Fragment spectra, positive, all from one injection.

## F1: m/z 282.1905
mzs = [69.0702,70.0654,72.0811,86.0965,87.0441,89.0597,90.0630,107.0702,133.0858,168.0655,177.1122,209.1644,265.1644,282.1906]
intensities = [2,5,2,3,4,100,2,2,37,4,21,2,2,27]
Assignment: Likely 18-Crown-6, C1COCCOCCOCCOCCOCCO1 (C12H24O6, [M+NH4]+). Class: Organooxygen compounds. Eluted at 2.1 min.
Ranked candidates for C12H24O6 [M+NH4]+: 18-Crown-6, C1COCCOCCOCCOCCOCCO1 (0.79); something else (0.21)
Assigned peaks: 87.0441 C4H7O2+; 89.0597 C4H9O2+; 177.1122 C8H17O4+; 282.1906 C12H28NO6+ (precursor)

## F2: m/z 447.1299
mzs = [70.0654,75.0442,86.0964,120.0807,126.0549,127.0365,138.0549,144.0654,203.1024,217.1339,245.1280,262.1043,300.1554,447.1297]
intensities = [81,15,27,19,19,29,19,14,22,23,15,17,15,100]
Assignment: C18H24N4NaO6S+; most likely C18H24N4O6S as [M+Na]+. No structure assigned. This ion alone may not settle the call. Eluted at 2.1 min.
Assigned peaks: 70.0654 C4H8N+; 75.0442 C3H7O2+; 86.0964 C5H12N+; 120.0807 C8H10N+; 126.0549 C6H8NO2+; 127.0365 C4H8NaO3+; 138.0549 C7H8NO2+; 144.0654 C6H10NO3+; 203.1024 C8H15N2O4+; 217.1339 C13H17N2O+; 245.1280 C14H17N2O2+; 300.1554 C13H22N3O5+; 447.1297 C18H24N4NaO6S+ (precursor)

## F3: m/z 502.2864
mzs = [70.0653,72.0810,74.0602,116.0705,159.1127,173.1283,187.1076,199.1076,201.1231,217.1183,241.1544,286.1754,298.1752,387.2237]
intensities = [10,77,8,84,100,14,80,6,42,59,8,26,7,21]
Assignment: [M+H]+ of C22H39N5O8; a weak lead is CC(C)C(NC(=O)C(N)CO)C(=O)NC(C(=O)NC(C(=O)N1CCCC1C(=O)O)C(C)O)C(C)C or something close to it. Eluted at 2.1 min.
Ranked candidates for C22H39N5O8 [M+H]+: CC(C)C(NC(=O)C(N)CO)C(=O)NC(C(=O)NC(C(=O)N1CCCC1C(=O)O)C(C)O)C(C)C (0.16); something else (0.84)
Assigned peaks: 70.0653 C4H8N+; 72.0810 C4H10N+; 74.0602 C3H8NO+; 116.0705 C5H10NO2+; 159.1127 C7H15N2O2+; 173.1283 C8H17N2O2+; 187.1076 C8H15N2O3+; 199.1076 C9H15N2O3+; 201.1231 C9H17N2O3+; 217.1183 C9H17N2O4+; 241.1544 C12H21N2O3+; 286.1754 C13H24N3O4+; 298.1752 C14H24N3O4+; 387.2237 C17H31N4O6+

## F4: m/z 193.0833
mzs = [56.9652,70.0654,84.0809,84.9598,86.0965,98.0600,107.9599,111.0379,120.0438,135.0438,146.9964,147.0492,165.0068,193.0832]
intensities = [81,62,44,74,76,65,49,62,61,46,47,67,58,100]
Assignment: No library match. Formula: undetermined. Fragments with one fitting formula: 98.0600 C5H8NO+, 86.0965 C5H12N+, 84.0809 C5H10N+, 70.0654 C4H8N+. Often a marker: 86.0965 (leucine or isoleucine immonium), 84.0809 (lysine or pipecolate immonium), 70.0654 (proline immonium); isomers are possible. Eluted at 2.1 min.

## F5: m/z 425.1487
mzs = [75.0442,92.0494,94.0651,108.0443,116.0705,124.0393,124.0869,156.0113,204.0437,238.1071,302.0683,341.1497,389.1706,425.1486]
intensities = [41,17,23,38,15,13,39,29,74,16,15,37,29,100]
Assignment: C18H25N4O6S+; most likely C18H24N4O6S as [M+H]+. No structure assigned. Eluted at 2.1 min.
Ranked candidates for C18H24N4O6S [M+H]+: Cc1cc(C)nc(NS(=O)(=O)c2ccc(NC3OC(C)C(O)C(O)C3O)cc2)n1 (in silico) (0.21); something else (0.79)
Assigned peaks: 75.0442 C3H7O2+; 92.0494 C6H6N+; 94.0651 C6H8N+; 108.0443 C6H6NO+; 116.0705 C5H10NO2+; 124.0393 C6H6NO2+; 124.0869 C6H10N3+; 156.0113 C6H6NO2S+; 238.1071 C12H16NO4+; 302.0683 C12H16NO6S+; 425.1486 C18H25N4O6S+ (precursor)

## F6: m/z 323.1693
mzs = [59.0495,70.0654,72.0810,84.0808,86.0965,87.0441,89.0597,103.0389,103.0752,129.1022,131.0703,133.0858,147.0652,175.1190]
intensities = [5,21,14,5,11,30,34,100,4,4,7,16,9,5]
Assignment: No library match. Formula: undetermined. Fragments with one fitting formula: 147.0652 C6H11O4+, 131.0703 C6H11O3+, 103.0389 C4H7O3+, 89.0597 C4H9O2+, 87.0441 C4H7O2+, 86.0965 C5H12N+, 72.0810 C4H10N+, 70.0654 C4H8N+, 59.0495 C3H7O+. Often a marker: 89.0597 (polyethylene glycol unit), 70.0654 (proline immonium); isomers are possible. Eluted at 2.1 min.

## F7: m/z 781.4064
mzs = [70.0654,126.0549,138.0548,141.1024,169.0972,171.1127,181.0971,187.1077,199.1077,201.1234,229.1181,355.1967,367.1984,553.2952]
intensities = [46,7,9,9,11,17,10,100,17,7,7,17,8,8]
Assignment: Ion formula probably C35H57N8O12+. Eluted at 2.0 min.
Assigned peaks: 70.0654 C4H8N+; 126.0549 C6H8NO2+; 138.0548 C7H8NO2+; 141.1024 C7H13N2O+; 169.0972 C8H13N2O2+; 171.1127 C8H15N2O2+; 181.0971 C9H13N2O2+; 187.1077 C8H15N2O3+; 199.1077 C9H15N2O3+; 201.1234 C9H17N2O3+; 229.1181 C10H17N2O4+

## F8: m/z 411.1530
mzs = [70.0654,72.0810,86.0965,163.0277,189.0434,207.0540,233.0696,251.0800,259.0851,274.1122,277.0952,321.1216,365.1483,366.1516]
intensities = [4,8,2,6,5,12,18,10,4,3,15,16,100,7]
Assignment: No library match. Formula: undetermined. Losses from the precursor: CH2O2 to 365.1483. Fragments with one fitting formula: 72.0810 C4H10N+. Eluted at 2.0 min.

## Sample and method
Organism or sample type: Homo sapiens
Instrument: Q Exactive
Study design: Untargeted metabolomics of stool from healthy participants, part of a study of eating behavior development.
Run details: method: C18 RP-UHPLC, Q Exactive, positive mode; clinical group: healthy; extract: ethanol-water (9:1); material: stool
Data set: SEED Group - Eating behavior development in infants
